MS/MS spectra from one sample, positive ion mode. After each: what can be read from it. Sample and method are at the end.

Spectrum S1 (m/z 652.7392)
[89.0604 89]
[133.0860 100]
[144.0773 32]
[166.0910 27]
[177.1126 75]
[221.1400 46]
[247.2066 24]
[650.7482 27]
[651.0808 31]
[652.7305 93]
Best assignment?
Formula: undetermined. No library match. RT = 6.1 min

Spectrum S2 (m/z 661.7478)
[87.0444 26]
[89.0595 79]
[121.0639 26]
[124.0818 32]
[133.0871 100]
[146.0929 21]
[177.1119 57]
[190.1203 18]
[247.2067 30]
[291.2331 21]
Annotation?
Low-mass fragments fit 89.0595 C4H9O2+, 87.0444 C4H7O2+. Commonly read as 89.0595 (polyethylene glycol unit), though other structures fit. Formula: undetermined. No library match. RT = 6.1 min

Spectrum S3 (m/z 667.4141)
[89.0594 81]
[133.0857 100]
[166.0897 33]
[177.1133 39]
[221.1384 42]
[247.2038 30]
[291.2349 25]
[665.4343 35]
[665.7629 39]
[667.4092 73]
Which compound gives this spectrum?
Low-mass fragments fit 89.0594 C4H9O2+. Commonly read as 89.0594 (polyethylene glycol unit), though other structures fit. Formula: undetermined. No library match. RT = 6.1 min

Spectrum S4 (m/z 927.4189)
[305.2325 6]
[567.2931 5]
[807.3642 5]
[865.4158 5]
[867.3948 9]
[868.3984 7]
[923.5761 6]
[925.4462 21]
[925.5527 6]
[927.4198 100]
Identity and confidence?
Mass differences fit C2H4O2 to 867.3948. Formula: undetermined. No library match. RT = 6.0 min

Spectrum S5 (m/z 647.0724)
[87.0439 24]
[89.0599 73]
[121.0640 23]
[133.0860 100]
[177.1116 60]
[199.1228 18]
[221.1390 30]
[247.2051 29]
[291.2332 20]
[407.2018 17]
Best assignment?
Low-mass fragments fit 89.0599 C4H9O2+, 87.0439 C4H7O2+. Commonly read as 89.0599 (polyethylene glycol unit), though other structures fit. Formula: undetermined. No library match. RT = 6.1 min

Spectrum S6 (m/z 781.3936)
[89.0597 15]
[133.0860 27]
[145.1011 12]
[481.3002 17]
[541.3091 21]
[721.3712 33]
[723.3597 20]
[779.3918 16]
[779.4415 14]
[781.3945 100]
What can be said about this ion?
Mass differences fit C2H4O2 to 721.3712. Low-mass fragments fit 145.1011 C11H13+, 89.0597 C4H9O2+. Commonly read as 89.0597 (polyethylene glycol unit), though other structures fit. Formula: undetermined. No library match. RT = 6.0 min

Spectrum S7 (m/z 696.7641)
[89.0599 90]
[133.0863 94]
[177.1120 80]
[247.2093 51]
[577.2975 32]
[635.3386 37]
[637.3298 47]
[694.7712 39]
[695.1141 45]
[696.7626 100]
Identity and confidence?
Low-mass fragments fit 89.0599 C4H9O2+. Commonly read as 89.0599 (polyethylene glycol unit), though other structures fit. Formula: undetermined. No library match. RT = 6.1 min

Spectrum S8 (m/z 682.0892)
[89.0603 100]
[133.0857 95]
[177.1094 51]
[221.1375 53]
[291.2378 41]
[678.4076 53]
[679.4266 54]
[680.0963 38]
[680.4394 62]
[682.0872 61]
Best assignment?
Low-mass fragments fit 89.0603 C4H9O2+. Commonly read as 89.0603 (polyethylene glycol unit), though other structures fit. Formula: undetermined. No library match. RT = 6.0 min

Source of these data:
Source: Homo sapiens
Acquired on: maXis
Study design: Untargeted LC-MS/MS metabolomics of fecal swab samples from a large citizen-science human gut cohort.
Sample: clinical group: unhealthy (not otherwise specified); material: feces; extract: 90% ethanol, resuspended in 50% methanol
Data set: AmericanGut3K dataset
MassIVE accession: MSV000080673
